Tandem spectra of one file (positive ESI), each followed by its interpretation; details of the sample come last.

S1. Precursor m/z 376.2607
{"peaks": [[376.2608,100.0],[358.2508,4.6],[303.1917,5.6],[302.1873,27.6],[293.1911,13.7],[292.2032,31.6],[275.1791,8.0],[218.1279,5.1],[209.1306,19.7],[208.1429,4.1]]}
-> Tentatively CC(C)(C)C(=O)Nc1cc(NC(=O)C(C)(C)C)cc(NC(=O)C(C)(C)C)c1 (C21H33N3O3, [M+H]+). Class: Benzene and substituted derivatives. (p = 0.69). It comes off at 5.6 min.
Fragment ions: 218.1279 C12H16N3O+; 358.2508 C21H32N3O2+; 376.2608 C21H34N3O3+ precursor
Possible structures for C21H33N3O3 [M+H]+ (probability): CC(C)(C)C(=O)Nc1cc(NC(=O)C(C)(C)C)cc(NC(=O)C(C)(C)C)c1 (0.69); none of these (0.31)

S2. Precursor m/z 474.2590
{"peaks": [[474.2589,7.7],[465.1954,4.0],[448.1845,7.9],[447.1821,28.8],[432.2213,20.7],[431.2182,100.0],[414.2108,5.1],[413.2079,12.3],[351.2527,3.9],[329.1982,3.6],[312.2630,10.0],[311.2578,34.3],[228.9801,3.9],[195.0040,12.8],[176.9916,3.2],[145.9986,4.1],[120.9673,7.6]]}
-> Tentatively the lipid LPE 16:1 (C21H42NO7P, [M+Na]+). (p = 0.51). It comes off at 6.0 min.
Fragment ions: 145.9986 C2H6NNaO3P+; 311.2578 C19H35O3+; 413.2079 C19H35NaO6P+; 431.2182 C19H37NaO7P+; 474.2589 C21H42NNaO7P+ precursor

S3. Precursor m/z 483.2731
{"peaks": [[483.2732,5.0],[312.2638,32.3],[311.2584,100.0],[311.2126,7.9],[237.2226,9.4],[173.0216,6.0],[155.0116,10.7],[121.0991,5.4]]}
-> Tentatively the lipid LPG 16:1 (C22H43O9P, [M+H]+). (p = 0.52). It comes off at 6.2 min.
Fragment ions: 173.0216 C3H10O6P+; 237.2226 C16H29O+; 311.2584 C19H35O3+; 483.2732 C22H44O9P+ precursor

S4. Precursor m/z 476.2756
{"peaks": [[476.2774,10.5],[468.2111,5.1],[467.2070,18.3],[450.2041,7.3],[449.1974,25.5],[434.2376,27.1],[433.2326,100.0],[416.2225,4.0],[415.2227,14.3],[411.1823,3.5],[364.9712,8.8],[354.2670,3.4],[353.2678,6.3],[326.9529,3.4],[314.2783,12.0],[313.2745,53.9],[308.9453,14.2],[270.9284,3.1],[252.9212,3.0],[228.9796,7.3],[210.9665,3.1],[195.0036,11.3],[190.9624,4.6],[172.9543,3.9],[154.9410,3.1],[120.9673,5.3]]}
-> Tentatively the lipid LPE 16:0 (C21H44NO7P, [M+Na]+). (p = 0.59). It comes off at 6.5 min.
Fragment ions: 195.0036 C3H9NaO6P+; 313.2745 C19H37O3+; 353.2678 C19H38NaO4+; 415.2227 C19H37NaO6P+; 433.2326 C19H39NaO7P+; 476.2774 C21H44NNaO7P+ precursor

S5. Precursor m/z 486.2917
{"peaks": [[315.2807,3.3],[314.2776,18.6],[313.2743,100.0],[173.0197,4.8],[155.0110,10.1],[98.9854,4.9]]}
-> Tentatively the lipid LPG 16:0 (C22H45O9P, [M+H]+). What was isolated is the M+1 isotope of that ion. (p = 0.63). It comes off at 6.7 min.

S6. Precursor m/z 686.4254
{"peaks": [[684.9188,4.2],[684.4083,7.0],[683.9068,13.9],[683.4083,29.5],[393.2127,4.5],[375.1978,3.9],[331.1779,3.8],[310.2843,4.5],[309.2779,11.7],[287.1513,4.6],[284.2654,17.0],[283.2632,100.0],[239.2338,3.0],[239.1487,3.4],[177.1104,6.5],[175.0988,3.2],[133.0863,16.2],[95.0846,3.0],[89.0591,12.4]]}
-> Small ions: 89.0591 C4H9O2+. Formula: undetermined. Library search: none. It comes off at 7.5 min.

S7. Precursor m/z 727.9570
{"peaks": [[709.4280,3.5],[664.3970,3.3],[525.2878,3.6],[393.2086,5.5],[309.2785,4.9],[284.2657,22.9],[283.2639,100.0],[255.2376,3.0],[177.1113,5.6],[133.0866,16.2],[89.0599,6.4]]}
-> Small ions: 89.0599 C4H9O2+. Formula: undetermined. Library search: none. It comes off at 7.6 min.

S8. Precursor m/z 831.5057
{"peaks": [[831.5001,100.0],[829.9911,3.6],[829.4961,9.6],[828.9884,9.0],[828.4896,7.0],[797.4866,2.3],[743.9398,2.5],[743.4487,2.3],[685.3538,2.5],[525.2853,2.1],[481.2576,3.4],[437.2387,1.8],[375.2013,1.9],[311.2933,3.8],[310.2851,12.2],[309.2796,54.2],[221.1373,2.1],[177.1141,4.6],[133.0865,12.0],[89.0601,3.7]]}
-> Small ions: 89.0601 C4H9O2+. Formula: undetermined. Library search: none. It comes off at 7.7 min.

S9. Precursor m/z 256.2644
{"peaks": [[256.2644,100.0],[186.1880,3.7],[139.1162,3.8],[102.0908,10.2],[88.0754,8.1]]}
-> Tentatively amylamine-C11:0, CCCCCCCCCCC(=O)NCCCCC or a related isomer (C16H33NO, [M+H]+). (p = 0.53). It comes off at 7.8 min.
Fragment ions: 88.0754 C4H10NO+; 102.0908 C5H12NO+; 256.2644 C16H34NO+ precursor
Possible structures for C16H33NO [M+H]+ (probability): amylamine-C11:0, CCCCCCCCCCC(=O)NCCCCC (0.35); N-(3-methylbutyl)undecanamide, CCCCCCCCCCC(=O)NCCC(C)C (0.11); Palmitamide, CCCCCCCCCCCCCCCC(N)=O (0.05); N-dodecylbutanamide, CCCCCCCCCCCCNC(=O)CCC (0.05); N-tetradecylacetamide, CCCCCCCCCCCCCCNC(C)=O (0.04); none of these (0.40)

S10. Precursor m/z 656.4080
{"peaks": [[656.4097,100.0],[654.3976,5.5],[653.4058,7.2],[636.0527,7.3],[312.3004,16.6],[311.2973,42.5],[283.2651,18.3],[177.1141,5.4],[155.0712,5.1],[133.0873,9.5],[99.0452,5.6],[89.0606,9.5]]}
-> Small ions: 155.0712 C8H11O3+, 89.0606 C4H9O2+. Often a marker: 89.0606 (polyethylene glycol unit); isomers are possible. Formula: undetermined. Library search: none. It comes off at 8.0 min.

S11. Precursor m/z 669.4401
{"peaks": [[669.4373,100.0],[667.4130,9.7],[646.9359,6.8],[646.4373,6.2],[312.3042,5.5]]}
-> Ion formula probably C40H61O8+. This scan alone may not settle the call. It comes off at 9.3 min.

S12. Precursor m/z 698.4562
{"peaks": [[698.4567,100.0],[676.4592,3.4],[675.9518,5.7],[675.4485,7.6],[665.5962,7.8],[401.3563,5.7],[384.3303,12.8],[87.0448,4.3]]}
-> Likely siloxane background ion. This scan alone may not settle the call. (p = 0.93). It comes off at 9.5 min.

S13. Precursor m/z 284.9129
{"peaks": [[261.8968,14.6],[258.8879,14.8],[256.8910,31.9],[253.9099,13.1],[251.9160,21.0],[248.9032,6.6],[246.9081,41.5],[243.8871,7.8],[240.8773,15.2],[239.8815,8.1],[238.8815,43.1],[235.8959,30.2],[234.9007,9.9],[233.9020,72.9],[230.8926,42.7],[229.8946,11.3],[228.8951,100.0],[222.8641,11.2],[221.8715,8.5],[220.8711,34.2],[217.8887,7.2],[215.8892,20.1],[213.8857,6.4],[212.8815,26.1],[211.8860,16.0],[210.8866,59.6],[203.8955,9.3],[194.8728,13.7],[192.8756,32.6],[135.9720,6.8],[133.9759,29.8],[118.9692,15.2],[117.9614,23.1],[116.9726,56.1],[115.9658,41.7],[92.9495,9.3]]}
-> Likely inorganic or metal-containing ion. (p = 0.80). It comes off at 10.3 min.

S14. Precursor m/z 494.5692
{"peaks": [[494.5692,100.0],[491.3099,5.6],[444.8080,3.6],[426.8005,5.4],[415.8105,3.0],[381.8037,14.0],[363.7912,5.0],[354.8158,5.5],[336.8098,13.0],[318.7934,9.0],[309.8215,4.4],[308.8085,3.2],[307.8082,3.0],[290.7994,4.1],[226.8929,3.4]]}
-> Likely inorganic or metal-containing ion. (p = 0.80). It comes off at 10.5 min.

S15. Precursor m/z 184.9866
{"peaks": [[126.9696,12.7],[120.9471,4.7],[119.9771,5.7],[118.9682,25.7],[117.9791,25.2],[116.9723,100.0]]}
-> Likely inorganic or metal-containing ion. (p = 0.80). It comes off at 10.7 min.

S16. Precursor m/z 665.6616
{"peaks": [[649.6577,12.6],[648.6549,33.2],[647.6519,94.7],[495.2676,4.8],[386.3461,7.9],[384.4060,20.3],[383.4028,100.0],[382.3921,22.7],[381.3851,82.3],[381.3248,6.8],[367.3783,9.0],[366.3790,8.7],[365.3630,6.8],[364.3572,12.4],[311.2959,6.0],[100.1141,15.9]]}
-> C42H85N2O3+; most likely C42H84N2O3 as [M+H]+. No structure assigned. It comes off at 10.8 min.

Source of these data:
Organism or sample type: Leptospira
Acquired on: maXis
Study design: Three Leptospira strains were grown in two media, a minimal medium and a medium with vitamin B12, to compare their metabolite profiles. Blanks and standard mixes were run alongside the cultures.
This injection: strain: Paris; method: C18 LC-MS/MS positive mode, maXis; medium: medium with vitamin B12
Project: Leptospira-media-test
